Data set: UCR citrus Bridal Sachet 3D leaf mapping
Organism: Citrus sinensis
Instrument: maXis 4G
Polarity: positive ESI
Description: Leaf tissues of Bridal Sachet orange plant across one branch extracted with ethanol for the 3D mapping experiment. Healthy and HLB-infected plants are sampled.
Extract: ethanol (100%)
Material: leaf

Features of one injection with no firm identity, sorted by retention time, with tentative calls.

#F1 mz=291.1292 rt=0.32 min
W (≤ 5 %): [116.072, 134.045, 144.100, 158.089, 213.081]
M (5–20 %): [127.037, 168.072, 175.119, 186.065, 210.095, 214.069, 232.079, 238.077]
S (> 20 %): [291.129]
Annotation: Mass differences fit C6H6 to 213.081. Assigned ions: 214.069 C9H12NO5+, 213.081 C4H13N4O6+, 175.119 C6H15N4O2+, 134.045 C4H8NO4+, 116.072 C5H10NO2+. Ion C10H19N4O6+, likely [M+H]+ of C10H18N4O6; structure open. Likely class: Carboxylic acids and derivatives.
Structure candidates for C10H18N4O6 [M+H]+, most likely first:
NC(N)=NCCCC(NC(CC(=O)O)C(=O)O)C(=O)O: 0.30
Argininosuccinic acid, N=C(NCCCC(N)C(=O)O)NC(CC(=O)O)C(=O)O: 0.11
N2-(3-Carboxy-2-hydroxy-1-oxopropyl)arginine, N=C(N)NCCCC(NC(=O)C(O)CC(=O)O)C(=O)O: 0.08
N=C(N)NCCCC(NC(=O)CC(O)C(=O)O)C(=O)O: 0.06
other: 0.45

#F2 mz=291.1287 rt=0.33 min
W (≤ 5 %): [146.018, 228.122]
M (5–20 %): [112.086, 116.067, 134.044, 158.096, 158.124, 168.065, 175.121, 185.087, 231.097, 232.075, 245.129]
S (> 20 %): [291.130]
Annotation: Fragments: 134.044 C4H8NO4+, 112.086 C5H10N3+. Best ion formula, uncertain: C10H19N4O6+. Likely class: Carboxylic acids and derivatives.
Structure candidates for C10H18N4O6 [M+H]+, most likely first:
Argininosuccinic acid, N=C(NCCCC(N)C(=O)O)NC(CC(=O)O)C(=O)O: 0.30
N=C(N)NCCCC(NC(=O)CC(O)C(=O)O)C(=O)O: 0.04
NC(N)=NCCCC(NC(CC(=O)O)C(=O)O)C(=O)O: 0.04
N2-(3-Carboxy-2-hydroxy-1-oxopropyl)arginine, N=C(N)NCCCC(NC(=O)C(O)CC(=O)O)C(=O)O: 0.03
other: 0.59

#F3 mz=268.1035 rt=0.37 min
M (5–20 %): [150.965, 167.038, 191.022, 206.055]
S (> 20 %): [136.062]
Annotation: Mass differences fit C5H8O4 to 136.062. Main product ions: 206.055 C9H8N3O3+, 136.062 C5H6N5+. Best ion formula, uncertain: C10H14N5O4+.
Structure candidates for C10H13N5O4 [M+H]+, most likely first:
2-(6-aminopurin-9-yl)-5-methoxyoxolane-3,4-diol, COC1OC(n2cnc3c(N)ncnc32)C(O)C1O: 0.14
Adenosine, Nc1ncnc2c1ncn2C1OC(CO)C(O)C1O: 0.04
2-(hydroxymethyl)-5-(2-imino-1H-purin-9-yl)oxolane-3,4-diol, N=c1nc2c(c[nH]1)ncn2C1OC(CO)C(O)C1O: 0.04
other: 0.78

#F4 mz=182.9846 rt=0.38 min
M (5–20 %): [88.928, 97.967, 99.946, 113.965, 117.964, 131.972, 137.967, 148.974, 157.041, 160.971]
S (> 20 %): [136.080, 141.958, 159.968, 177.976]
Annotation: Reads as inorganic or metal-containing ion.

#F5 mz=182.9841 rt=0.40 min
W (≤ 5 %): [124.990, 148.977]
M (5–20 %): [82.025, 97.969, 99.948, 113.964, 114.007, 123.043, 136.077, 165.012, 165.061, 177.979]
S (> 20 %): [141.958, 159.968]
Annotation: Reads as inorganic or metal-containing ion.

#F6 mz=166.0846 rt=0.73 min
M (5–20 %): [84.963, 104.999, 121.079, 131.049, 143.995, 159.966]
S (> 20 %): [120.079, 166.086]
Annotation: Mass differences fit CH2O2 to 120.079. [M+H]+ of C9H11NO2, probably Phenylalanine, NC(Cc1ccccc1)C(=O)O. A better scan would help confirm this.
Structure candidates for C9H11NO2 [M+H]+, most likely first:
Phenylalanine, NC(Cc1ccccc1)C(=O)O: 0.80
other: 0.20

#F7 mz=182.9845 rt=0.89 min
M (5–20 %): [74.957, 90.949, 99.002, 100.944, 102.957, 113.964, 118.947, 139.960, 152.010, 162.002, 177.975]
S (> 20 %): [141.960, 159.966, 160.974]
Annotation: Reads as inorganic or metal-containing ion.

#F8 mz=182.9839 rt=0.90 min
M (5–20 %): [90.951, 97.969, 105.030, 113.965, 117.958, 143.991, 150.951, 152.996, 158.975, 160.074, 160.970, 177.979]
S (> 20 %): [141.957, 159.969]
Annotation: Reads as inorganic or metal-containing ion.

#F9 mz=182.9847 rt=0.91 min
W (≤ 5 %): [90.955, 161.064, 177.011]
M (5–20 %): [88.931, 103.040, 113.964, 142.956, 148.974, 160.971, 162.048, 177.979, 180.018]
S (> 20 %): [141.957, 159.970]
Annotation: Reads as inorganic or metal-containing ion.

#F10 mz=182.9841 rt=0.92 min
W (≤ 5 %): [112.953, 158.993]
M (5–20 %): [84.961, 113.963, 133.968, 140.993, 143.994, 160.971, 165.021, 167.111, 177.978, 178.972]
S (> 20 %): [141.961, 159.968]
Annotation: Reads as inorganic or metal-containing ion.

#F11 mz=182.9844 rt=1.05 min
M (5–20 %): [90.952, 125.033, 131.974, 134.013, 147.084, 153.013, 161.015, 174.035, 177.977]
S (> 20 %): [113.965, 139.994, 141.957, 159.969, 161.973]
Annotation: Reads as inorganic or metal-containing ion. A better scan would help confirm this.

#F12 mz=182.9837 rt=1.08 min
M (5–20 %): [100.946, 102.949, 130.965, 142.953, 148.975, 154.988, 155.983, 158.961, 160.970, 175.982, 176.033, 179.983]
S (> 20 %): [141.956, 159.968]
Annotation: Reads as inorganic or metal-containing ion. A better scan would help confirm this.

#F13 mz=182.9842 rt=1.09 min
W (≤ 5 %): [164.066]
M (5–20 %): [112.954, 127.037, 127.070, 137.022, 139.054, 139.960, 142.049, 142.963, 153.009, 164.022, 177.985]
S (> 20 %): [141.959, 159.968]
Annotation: Reads as inorganic or metal-containing ion.

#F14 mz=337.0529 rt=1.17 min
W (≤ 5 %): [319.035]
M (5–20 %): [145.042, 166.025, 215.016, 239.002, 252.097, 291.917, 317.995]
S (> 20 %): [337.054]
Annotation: Composition C13H14NaO9+; not identified further. This ion alone may not settle the call.

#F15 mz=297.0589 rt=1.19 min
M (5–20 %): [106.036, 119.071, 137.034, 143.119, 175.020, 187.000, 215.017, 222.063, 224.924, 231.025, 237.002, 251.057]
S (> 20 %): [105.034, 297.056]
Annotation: Ion C13H13O8+, likely [M+H]+ of C13H12O8; structure open. A better scan would help confirm this.
Structure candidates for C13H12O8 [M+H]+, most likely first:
2-(2-benzoyloxy-2-oxoethyl)-2-hydroxybutanedioic acid, O=C(O)CC(O)(CC(=O)OC(=O)c1ccccc1)C(=O)O: 0.08
2-benzoyloxypropane-1,2,3-tricarboxylic acid, O=C(O)CC(CC(=O)O)(OC(=O)c1ccccc1)C(=O)O: 0.05
other: 0.87

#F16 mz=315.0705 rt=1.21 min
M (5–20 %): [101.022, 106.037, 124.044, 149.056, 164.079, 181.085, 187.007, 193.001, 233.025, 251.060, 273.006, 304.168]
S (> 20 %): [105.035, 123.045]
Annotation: Composition C13H15O9+; not identified further. This ion alone may not settle the call.

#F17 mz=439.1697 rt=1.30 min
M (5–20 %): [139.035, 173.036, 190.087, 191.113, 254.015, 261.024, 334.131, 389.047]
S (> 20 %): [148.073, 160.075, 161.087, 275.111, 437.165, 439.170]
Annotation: Ion C20H27N2O9+, likely [M+H]+ of C20H26N2O9; structure open. A better scan would help confirm this.
Structure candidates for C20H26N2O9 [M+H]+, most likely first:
CNCCc1c[nH]c2ccc(OC3OC(COC(=O)CC(=O)O)C(O)C(O)C3O)cc12 (in silico): 0.16
other: 0.84

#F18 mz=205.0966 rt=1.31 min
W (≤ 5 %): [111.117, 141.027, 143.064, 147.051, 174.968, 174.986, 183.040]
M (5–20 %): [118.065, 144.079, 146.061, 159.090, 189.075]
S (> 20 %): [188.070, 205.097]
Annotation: Mass differences fit NH3 to 188.070, CH2O2 to 159.090. [M+H]+ of C11H12N2O2, probably Tryptophan, NC(Cc1c[nH]c2ccccc12)C(=O)O. Likely class: Indoles and derivatives. A better scan would help confirm this.
Structure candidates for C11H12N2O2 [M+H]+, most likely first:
Tryptophan, NC(Cc1c[nH]c2ccccc12)C(=O)O: 0.79
other: 0.21

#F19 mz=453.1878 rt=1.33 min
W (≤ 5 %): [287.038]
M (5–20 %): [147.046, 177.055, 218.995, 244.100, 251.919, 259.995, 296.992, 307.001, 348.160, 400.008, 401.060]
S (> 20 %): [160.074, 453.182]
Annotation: Composition C21H29N2O9+; not identified further. A better scan would help confirm this.

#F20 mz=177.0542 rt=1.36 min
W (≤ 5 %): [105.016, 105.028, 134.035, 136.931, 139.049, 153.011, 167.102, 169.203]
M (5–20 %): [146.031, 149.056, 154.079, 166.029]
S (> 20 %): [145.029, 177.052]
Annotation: Mass differences fit CH4O to 145.029. Ion C10H9O3+, likely [M+H]+ of C10H8O3; structure open.

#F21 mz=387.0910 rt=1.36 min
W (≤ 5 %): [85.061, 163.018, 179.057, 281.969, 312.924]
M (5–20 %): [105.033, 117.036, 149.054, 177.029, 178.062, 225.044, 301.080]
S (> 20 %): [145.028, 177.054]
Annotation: Ion C16H19O11+, likely [M+H]+ of C16H18O11; structure open. A better scan would help confirm this.
Structure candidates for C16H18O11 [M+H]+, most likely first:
O-Feruloylgalactaric acid, COc1cc(C=CC(=O)OC(C(=O)O)C(O)C(O)C(O)C(=O)O)ccc1O: 0.26
other: 0.74

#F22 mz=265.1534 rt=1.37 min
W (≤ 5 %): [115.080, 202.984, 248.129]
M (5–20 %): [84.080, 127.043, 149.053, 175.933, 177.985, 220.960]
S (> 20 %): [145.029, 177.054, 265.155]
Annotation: Assigned ions: 177.054 C10H9O3+, 145.029 C9H5O2+, 84.080 C5H10N+. [M+H]+ of C14H20N2O3; best candidate, uncertain: Feruloylputrescine, COc1cc(C=CC(=O)NCCCCN)ccc1O. Likely class: Cinnamic acids and derivatives.
Structure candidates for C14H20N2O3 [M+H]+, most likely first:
Feruloylputrescine, COc1cc(C=CC(=O)NCCCCN)ccc1O: 0.55
other: 0.45

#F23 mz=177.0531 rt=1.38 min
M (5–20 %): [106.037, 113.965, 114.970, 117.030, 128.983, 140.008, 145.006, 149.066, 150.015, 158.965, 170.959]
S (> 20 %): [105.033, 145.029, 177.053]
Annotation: Ion C10H9O3+, likely [M+H]+ of C10H8O3; structure open. A better scan would help confirm this.
Structure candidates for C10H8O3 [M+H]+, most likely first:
2-methoxy-1-benzofuran-5-carbaldehyde, COc1cc2cc(C=O)ccc2o1: 0.07
3-methylperoxyinden-1-one, COOC1=CC(=O)c2ccccc21: 0.05
other: 0.88

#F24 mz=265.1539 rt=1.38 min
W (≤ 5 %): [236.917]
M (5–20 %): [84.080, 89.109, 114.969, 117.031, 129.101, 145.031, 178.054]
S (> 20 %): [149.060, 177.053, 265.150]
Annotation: Ranked ion formulas (unconfirmed): C14H21N2O3+, score 0.36. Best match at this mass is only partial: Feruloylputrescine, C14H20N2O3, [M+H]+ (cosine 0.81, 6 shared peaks).

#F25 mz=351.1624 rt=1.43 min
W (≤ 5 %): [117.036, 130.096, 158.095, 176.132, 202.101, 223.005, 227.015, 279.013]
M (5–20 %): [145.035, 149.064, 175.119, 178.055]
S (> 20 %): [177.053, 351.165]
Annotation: Ion C16H23N4O5+, likely [M+H]+ of C16H22N4O5; structure open. A better scan would help confirm this.
Structure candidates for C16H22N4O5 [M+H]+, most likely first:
COc1cc(C=CC(=O)NC(CCCNC(=N)N)C(=O)O)ccc1O (in silico): 0.08
COc1ccc(C=CC(=O)NC(CCCN=C(N)N)C(=O)O)cc1O: 0.04
COC(=Cc1ccc(O)cc1)C(=O)NC(=N)NCCCC(N)C(=O)O: 0.03
COc1cc(C=CC(=O)OC(=O)C(N)CCCN=C(N)N)ccc1O: 0.03
other: 0.82

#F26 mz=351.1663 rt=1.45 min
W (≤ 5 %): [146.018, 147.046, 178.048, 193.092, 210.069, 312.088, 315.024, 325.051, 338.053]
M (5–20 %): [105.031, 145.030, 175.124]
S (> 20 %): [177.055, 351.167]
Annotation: Assigned ions: 177.055 C10H9O3+, 175.124 C11H15N2+, 105.031 C2H5N2O3+. Best ion formula, uncertain: C16H23N4O5+.

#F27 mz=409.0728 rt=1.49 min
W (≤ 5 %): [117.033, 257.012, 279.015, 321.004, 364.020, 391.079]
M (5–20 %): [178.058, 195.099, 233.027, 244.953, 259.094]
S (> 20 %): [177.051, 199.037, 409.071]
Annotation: [M+Na]+ of C16H18O11, probably O-Feruloylgalactaric acid, COc1cc(C=CC(=O)OC(C(=O)O)C(O)C(O)C(O)C(=O)O)ccc1O. Likely class: Organooxygen compounds. A better scan would help confirm this.
Structure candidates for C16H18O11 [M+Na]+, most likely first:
O-Feruloylgalactaric acid, COc1cc(C=CC(=O)OC(C(=O)O)C(O)C(O)C(O)C(=O)O)ccc1O: 0.80
other: 0.20

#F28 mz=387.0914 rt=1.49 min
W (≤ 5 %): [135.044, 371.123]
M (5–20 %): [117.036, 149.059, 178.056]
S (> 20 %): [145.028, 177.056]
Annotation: Fragment formulas: 177.056 C10H9O3+, 145.028 C9H5O2+. [M+H]+ of C16H18O11; best candidate, uncertain: O-Feruloylgalactaric acid, COc1cc(C=CC(=O)OC(C(=O)O)C(O)C(O)C(O)C(=O)O)ccc1O.
Structure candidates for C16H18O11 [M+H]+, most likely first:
O-Feruloylgalactaric acid, COc1cc(C=CC(=O)OC(C(=O)O)C(O)C(O)C(O)C(=O)O)ccc1O: 0.50
other: 0.50

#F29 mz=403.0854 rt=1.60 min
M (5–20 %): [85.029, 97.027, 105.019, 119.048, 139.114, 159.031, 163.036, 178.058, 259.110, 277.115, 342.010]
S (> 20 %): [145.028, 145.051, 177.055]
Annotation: Ion C16H19O12+, likely [M+H]+ of C16H18O12; structure open. A better scan would help confirm this.
